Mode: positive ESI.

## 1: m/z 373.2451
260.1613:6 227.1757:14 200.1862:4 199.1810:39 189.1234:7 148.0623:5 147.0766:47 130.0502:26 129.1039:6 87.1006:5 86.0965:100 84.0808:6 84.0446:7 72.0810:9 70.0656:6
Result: Tentatively Ile-Ile-Gln, CCC(C)C(N)C(=O)NC(C(=O)NC(CCC(N)=O)C(=O)O)C(C)CC or a related isomer (C17H32N4O5, [M+H]+). Confidence 0.52. tR 1.3 min.
Annotated peaks: 260.1613 C11H22N3O4+ (C6H11NO lost); 227.1757 C12H23N2O2+ (C5H10N2O3 lost); 199.1810 C11H23N2O+ (C6H10N2O4 lost); 189.1234 C8H17N2O3+ (C9H16N2O2 lost); 147.0766 C5H11N2O3+; 130.0502 C5H8NO3+; 86.0965 C5H12N+; 84.0808 C5H10N+; 84.0446 C4H6NO+; 72.0810 C4H10N+; 70.0656 C4H8N+
Candidates for C17H32N4O5 [M+H]+, with the chance of each: Ile-Ile-Gln, CCC(C)C(N)C(=O)NC(C(=O)NC(CCC(N)=O)C(=O)O)C(C)CC: 12%; Ile-Leu-Gln, CCC(C)C(N)C(=O)NC(CC(C)C)C(=O)NC(CCC(N)=O)C(=O)O: 4%; Leu-Leu-Gln, CC(C)CC(N)C(=O)NC(CC(C)C)C(=O)NC(CCC(N)=O)C(=O)O: 3%; not listed: 81%

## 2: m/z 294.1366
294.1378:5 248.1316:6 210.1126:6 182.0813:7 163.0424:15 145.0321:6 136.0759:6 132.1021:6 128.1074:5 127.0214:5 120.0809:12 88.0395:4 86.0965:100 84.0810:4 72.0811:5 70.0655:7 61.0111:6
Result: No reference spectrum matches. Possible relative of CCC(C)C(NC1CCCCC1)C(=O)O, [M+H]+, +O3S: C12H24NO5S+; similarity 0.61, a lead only. Candidate ion formulas, none certain: C12H24NO5S+ 0.86. Top candidate: [M+H]+ of C12H23NO5S. Assuming C12H24NO5S+: main product ions: 248.1316 C11H22NO3S+, 210.1126 C11H16NO3+, 182.0813 C9H12NO3+, 163.0424 C6H11O3S+, 145.0321 C6H9O2S+, 136.0759 C8H10NO+, 132.1021 C6H14NO2+, 128.1074 C7H14NO+, 127.0214 C6H7OS+, 120.0809 C8H10N+, 88.0395 C3H6NO2+, 86.0965 C5H12N+, 84.0810 C5H10N+, 72.0811 C4H10N+, 70.0655 C4H8N+, 61.0111 C2H5S+. tR 1.3 min.

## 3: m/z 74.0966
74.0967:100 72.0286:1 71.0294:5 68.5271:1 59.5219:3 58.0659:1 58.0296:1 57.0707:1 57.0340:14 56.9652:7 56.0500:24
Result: Best ion formula, uncertain: C4H12N+. tR 1.3 min.

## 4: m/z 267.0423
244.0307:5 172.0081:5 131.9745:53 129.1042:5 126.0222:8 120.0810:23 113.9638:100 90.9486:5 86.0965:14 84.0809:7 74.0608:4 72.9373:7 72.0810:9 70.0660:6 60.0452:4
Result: Likely iron adduct ion: FeC10H15N2O3+. Confidence 0.51. tR 1.3 min.

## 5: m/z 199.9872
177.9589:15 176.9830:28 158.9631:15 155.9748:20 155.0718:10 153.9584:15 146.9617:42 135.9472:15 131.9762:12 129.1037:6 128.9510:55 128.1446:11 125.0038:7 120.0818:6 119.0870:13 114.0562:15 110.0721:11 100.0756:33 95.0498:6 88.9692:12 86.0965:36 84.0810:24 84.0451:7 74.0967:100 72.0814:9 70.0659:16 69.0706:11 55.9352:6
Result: Likely iron adduct ion: FeC5H8N2O3+. This scan alone may not settle the call. Confidence 0.83. tR 1.3 min.

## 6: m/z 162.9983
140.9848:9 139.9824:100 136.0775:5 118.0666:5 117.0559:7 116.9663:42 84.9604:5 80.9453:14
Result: Likely inorganic or metal-containing ion. Confidence 0.80. tR 1.3 min.

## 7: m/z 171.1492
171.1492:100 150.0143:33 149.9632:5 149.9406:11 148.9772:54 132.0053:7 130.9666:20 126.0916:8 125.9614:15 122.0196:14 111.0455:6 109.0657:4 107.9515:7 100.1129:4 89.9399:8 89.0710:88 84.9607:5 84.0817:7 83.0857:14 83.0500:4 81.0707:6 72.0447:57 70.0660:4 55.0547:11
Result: Tentatively 3-Cyclohexyl-1,1-dimethylurea, CN(C)C(=O)NC1CCCCC1 or a related isomer (C9H18N2O, [M+H]+). Confidence 0.62. tR 1.4 min.
Annotated peaks: 171.1492 precursor; 126.0916 C7H12NO+ (C2H7N lost); 100.1129 C6H14N+ (C3H5NO lost); 89.0710 C3H9N2O+ (C6H10 lost); 84.0817 C5H10N+ (C4H9NO lost); 83.0857 C6H11+ (C3H8N2O lost); 83.0500 C5H7O+ (C4H12N2 lost); 81.0707 C6H9+ (C3H10N2O lost); 72.0447 C3H6NO+ (C6H13N lost); 70.0660 C4H8N+ (C5H11NO lost); 55.0547 C4H7+ (C5H12N2O lost)
Candidates for C9H18N2O [M+H]+, with the chance of each: 3-Cyclohexyl-1,1-dimethylurea, CN(C)C(=O)NC1CCCCC1: 42%; not listed: 58%

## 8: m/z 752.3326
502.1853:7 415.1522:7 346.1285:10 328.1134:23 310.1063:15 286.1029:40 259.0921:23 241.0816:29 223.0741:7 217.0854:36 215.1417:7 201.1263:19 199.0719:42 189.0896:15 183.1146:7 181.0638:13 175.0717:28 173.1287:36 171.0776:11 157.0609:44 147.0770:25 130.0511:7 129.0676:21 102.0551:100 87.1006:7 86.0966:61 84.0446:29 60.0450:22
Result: Best ion formula, uncertain: C29H50N7O16+. Confidence 0.62. tR 1.4 min.
Annotated peaks: 286.1029 C11H16N3O6+; 259.0921 C10H15N2O6+; 241.0816 C10H13N2O5+; 217.0854 C13H13O3+; 173.1287 C8H17N2O2+; 171.0776 C7H11N2O3+; 157.0609 C6H9N2O3+; 147.0770 C5H11N2O3+; 102.0551 C4H8NO2+; 86.0966 C5H12N+; 84.0446 C4H6NO+; 60.0450 C2H6NO+

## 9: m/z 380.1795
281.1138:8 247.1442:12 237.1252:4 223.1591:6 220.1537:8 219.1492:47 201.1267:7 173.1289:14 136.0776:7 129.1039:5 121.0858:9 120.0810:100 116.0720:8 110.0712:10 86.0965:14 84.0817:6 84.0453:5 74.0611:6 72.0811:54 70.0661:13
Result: [M+H]+ of C18H25N3O6; probably Val-Phe-Asp, CC(C)C(N)C(=O)NC(Cc1ccccc1)C(=O)NC(CC(=O)O)C(=O)O or a near isomer. Likely class: Polypeptides. Confidence 0.70. tR 1.4 min.
Annotated peaks: 281.1138 C13H17N2O5+ (C5H9NO lost); 247.1442 C14H19N2O2+ (C4H7NO4 lost); 219.1492 C13H19N2O+ (C5H7NO5 lost); 201.1267 C14H17O+ (C4H9N3O5 lost); 173.1289 C8H17N2O2+; 120.0810 C8H10N+; 110.0712 C5H8N3+; 86.0965 C5H12N+; 84.0817 C5H10N+; 84.0453 C4H6NO+; 74.0611 C3H8NO+; 72.0811 C4H10N+; 70.0661 C4H8N+
Candidates for C18H25N3O6 [M+H]+, with the chance of each: Val-Phe-Asp, CC(C)C(N)C(=O)NC(Cc1ccccc1)C(=O)NC(CC(=O)O)C(=O)O: 70%; not listed: 30%

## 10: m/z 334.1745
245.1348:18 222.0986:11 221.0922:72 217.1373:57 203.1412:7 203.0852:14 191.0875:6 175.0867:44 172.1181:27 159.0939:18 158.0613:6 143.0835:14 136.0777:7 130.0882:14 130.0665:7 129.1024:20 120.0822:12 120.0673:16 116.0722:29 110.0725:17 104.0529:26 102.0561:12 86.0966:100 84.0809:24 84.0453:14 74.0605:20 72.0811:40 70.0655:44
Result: Best ion formula, uncertain: C17H24N3O4+. This scan alone may not settle the call. Confidence 0.71. tR 1.4 min.
Annotated peaks: 221.0922 C11H13N2O3+ (C6H11NO lost); 203.0852 C16H11+ (CH13N3O4 lost); 175.0867 C10H11N2O+ (C7H13NO3 lost); 129.1024 C6H13N2O+; 120.0673 C7H8N2+•; 86.0966 C5H12N+; 84.0809 C5H10N+; 84.0453 C4H6NO+; 74.0605 C3H8NO+; 72.0811 C4H10N+; 70.0655 C4H8N+
Candidates for C17H23N3O4 [M+H]+, with the chance of each: CC(C)CC(NC(=O)C(N)CC1C(=O)Nc2ccccc21)C(=O)O: 9%; CC(C)CC(N)C(=O)NC(CC1C(=O)Nc2ccccc21)C(=O)O (in silico): 5%; not listed: 86%

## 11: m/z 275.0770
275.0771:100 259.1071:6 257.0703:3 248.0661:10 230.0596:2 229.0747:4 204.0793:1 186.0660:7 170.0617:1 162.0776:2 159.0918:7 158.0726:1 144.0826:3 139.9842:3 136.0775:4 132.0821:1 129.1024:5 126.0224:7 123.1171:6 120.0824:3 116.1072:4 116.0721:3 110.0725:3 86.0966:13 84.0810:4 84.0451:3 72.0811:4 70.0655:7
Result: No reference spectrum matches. No confident formula. Losses from the precursor: HCN to 248.0661. Low-mass fragments fit 84.0810 C5H10N+, 84.0451 C4H6NO+, 72.0811 C4H10N+, 70.0655 C4H8N+. Often a marker: 84.0810 (lysine or pipecolate immonium), 84.0451 (glutamate or glutamine fragment), 70.0655 (proline immonium); isomers are possible. tR 1.4 min.

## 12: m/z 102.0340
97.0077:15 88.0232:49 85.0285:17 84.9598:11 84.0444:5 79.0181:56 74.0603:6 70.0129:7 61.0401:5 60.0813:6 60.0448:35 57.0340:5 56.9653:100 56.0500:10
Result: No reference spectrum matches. No confident formula. tR 1.4 min.

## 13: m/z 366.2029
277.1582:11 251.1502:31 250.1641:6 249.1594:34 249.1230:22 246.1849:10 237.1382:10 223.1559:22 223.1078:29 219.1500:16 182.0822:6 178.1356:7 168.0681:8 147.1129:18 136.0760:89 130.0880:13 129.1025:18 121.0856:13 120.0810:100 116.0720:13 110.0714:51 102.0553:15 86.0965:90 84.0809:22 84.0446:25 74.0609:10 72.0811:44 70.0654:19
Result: Tentatively Leu-Tyr-Ala, CC(C)CC(N)C(=O)NC(Cc1ccc(O)cc1)C(=O)NC(C)C(=O)O or a related isomer (C18H27N3O5, [M+H]+). Confidence 0.51. tR 1.5 min.
Annotated peaks: 277.1582 C18H19N3+•; 251.1502 C14H21NO3+•; 249.1594 C14H21N2O2+ (C4H7NO3 lost); 249.1230 C13H17N2O3+ (C5H11NO2 lost); 246.1849 C16H24NO+ (C2H4N2O4 lost); 237.1382 C16H17N2+ (C2H11NO5 lost); 223.1559 C13H21NO2+•; 223.1078 C11H15N2O3+ (C7H13NO2 lost); 219.1500 C13H19N2O+ (C5H9NO4 lost); 182.0822 C9H12NO3+ (C9H16N2O2 lost); 147.1129 C6H15N2O2+; 136.0760 C8H10NO+; 129.1025 C6H13N2O+; 120.0810 C8H10N+; 110.0714 C5H8N3+; 102.0553 C4H8NO2+; 86.0965 C5H12N+; 84.0809 C5H10N+; 84.0446 C4H6NO+; 74.0609 C3H8NO+; 72.0811 C4H10N+; 70.0654 C4H8N+
Candidates for C18H27N3O5 [M+H]+, with the chance of each: Leu-Tyr-Ala, CC(C)CC(N)C(=O)NC(Cc1ccc(O)cc1)C(=O)NC(C)C(=O)O: 10%; Ile-Tyr-Ala, CCC(C)C(N)C(=O)NC(Cc1ccc(O)cc1)C(=O)NC(C)C(=O)O: 6%; not listed: 84%

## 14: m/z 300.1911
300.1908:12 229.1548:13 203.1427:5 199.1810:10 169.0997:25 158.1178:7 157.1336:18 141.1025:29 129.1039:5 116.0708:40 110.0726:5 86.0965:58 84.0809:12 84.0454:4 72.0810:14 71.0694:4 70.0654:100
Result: Tentatively Ala-Pro-Ile, CCC(C)C(NC(=O)C1CCCN1C(=O)C(C)N)C(=O)O or a related isomer (C14H25N3O4, [M+H]+). Likely class: Carboxylic acids and derivatives. Confidence 0.51. tR 1.5 min.
Annotated peaks: 300.1908 precursor; 229.1548 C11H21N2O3+ (C3H5NO lost); 199.1810 C11H23N2O+ (C3H3NO3 lost); 158.1178 C8H16NO2+ (C6H10N2O2 lost); 157.1336 C8H17N2O+ (C6H9NO3 lost); 141.1025 C7H13N2O+ (C7H13NO3 lost); 116.0708 C5H10NO2+ (C9H16N2O2 lost); 86.0965 C5H12N+; 84.0809 C5H10N+; 84.0454 C4H6NO+; 72.0810 C4H10N+; 70.0654 C4H8N+
Candidates for C14H25N3O4 [M+H]+, with the chance of each: Ala-Pro-Ile, CCC(C)C(NC(=O)C1CCCN1C(=O)C(C)N)C(=O)O: 11%; Ala-Pro-Leu, CC(C)CC(NC(=O)C1CCCN1C(=O)C(C)N)C(=O)O: 5%; not listed: 84%

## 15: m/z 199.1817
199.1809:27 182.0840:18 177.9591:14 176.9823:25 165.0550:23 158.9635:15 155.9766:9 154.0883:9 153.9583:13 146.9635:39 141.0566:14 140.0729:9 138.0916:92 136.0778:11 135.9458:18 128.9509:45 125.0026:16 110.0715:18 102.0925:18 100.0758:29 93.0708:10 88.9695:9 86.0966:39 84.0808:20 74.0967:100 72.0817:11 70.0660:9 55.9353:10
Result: Likely formula C11H22N2O ([M+H]+, ion C11H23N2O+). Some main peaks are unassigned, so the spectrum may be mixed. tR 1.5 min.

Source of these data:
Organism: Mus musculus
Mass spectrometer: Q-Exactive
Preparation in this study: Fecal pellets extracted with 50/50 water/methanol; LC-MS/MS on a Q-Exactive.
Sample: cage: 4; medium: high-fat diet; dose: 8 weeks; setting: On counter; material: feces; genotype: LDLR knockout; time: collection 2; latitude and longitude as deposited: 32.84 N, 117.26 W; extract: 50/50 water/methanol; treatment: room air control
Title: Mouse Fecal Metabolites
Tags: Mouse, Fecal, Feces
